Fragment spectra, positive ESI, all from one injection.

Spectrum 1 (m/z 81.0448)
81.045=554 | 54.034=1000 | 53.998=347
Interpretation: C4H5N2+; most likely C4H4N2 as [M+H]+. No structure assigned. (p = 0.88). It comes off at 684 s. Collision energy 53.
Possible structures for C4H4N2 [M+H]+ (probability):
- Pyrimidine, c1cncnc1: 0.29
- Pyridazine, c1ccnnc1: 0.07
- Pyrazine, c1cnccn1: 0.07
- other: 0.57
Peak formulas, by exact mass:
- m/z 54.034 C3H4N+ loss of HCN
- m/z 81.045 C4H5N2+ (precursor)

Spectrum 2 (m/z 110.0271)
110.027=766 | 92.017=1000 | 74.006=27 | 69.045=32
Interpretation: [M+H]+ of C2H7NO2S; best candidate, uncertain: Hypotaurine, NCCS(=O)O. (p = 0.66). It comes off at 684 s. Collision energy 53.
Possible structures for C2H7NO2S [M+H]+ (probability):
- Hypotaurine, NCCS(=O)O: 0.66
- other: 0.34
Peak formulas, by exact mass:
- m/z 92.017 C2H6NOS+ loss of H2O
- m/z 110.027 C2H8NO2S+ (precursor)

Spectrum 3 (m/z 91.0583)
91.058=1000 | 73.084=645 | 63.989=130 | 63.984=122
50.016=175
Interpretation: Ion formula probably C3H8NO2+. The selected precursor is its M+1 isotope peak. It comes off at 687 s. Collision energy 53.

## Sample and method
MS platform: Thermo Q Exactive Orbitrap
Preparation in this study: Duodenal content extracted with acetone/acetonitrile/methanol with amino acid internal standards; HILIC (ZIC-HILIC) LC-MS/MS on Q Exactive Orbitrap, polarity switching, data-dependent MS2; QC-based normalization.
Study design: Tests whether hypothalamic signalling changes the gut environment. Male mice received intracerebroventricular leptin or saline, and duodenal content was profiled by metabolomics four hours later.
Run type: pooled QC
Sample metadata: sample source: Quality Control; treatment group: Quality Control; chromatography: HILIC; Merck SeQuant ZIC-HILIC (150 x 2.1 mm, 5 µm)
Title: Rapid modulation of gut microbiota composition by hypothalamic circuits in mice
